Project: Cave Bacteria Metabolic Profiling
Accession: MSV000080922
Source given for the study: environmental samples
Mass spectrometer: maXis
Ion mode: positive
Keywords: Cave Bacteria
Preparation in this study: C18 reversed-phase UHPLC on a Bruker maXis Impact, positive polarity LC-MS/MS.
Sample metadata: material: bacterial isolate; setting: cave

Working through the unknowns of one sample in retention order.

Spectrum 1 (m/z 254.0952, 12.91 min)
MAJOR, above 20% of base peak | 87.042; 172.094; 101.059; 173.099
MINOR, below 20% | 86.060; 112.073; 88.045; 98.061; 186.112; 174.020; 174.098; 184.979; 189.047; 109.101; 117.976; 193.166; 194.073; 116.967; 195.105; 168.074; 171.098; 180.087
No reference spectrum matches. Tentative formulas, best first: C11H16N3O2S+ 0.32. By mass alone: 87.042 C4H7O2+, 86.060 C4H8NO+.

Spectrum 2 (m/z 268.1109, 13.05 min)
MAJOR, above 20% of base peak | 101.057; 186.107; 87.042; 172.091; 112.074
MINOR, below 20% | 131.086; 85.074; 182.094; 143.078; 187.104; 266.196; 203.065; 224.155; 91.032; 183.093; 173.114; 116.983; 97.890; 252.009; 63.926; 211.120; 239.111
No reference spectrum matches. Tentative formulas, best first: C12H18N3O2S+ 0.39. By mass alone: 87.042 C4H7O2+.

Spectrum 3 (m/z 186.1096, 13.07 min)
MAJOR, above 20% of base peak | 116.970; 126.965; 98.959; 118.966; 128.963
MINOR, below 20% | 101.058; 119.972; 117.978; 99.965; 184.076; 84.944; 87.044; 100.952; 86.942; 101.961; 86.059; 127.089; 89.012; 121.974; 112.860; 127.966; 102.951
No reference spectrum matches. No confident formula. By mass alone: 86.059 C4H8NO+.

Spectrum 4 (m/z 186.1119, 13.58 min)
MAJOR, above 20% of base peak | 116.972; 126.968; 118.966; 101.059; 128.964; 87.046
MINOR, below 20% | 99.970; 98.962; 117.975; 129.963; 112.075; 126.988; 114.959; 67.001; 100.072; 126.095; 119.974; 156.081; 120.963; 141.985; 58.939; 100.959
Best ion formula, uncertain: C9H16NO3+. This spectrum alone may not be enough to confirm it. Some main peaks are unassigned, so the spectrum may be mixed.

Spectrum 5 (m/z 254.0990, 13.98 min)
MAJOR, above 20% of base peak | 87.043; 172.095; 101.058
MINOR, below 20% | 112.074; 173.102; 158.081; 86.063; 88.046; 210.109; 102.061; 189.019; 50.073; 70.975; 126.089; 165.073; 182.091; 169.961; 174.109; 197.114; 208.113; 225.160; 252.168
Best ion formula, uncertain: C10H17NNaO5+. This ion alone may not settle the call. Confidence 0.76.
Peak formulas, by exact mass: m/z 70.975 NaO3+ (C10H17NO2 lost); m/z 87.043 C4H7O2+ (C6H10NNaO3 lost); m/z 126.089 C5H13NNaO+ (C5H4O4 lost); m/z 172.095 C6H15NNaO3+ (C4H2O2 lost); m/z 210.109 C9H17NNaO3+ (CO2 lost)
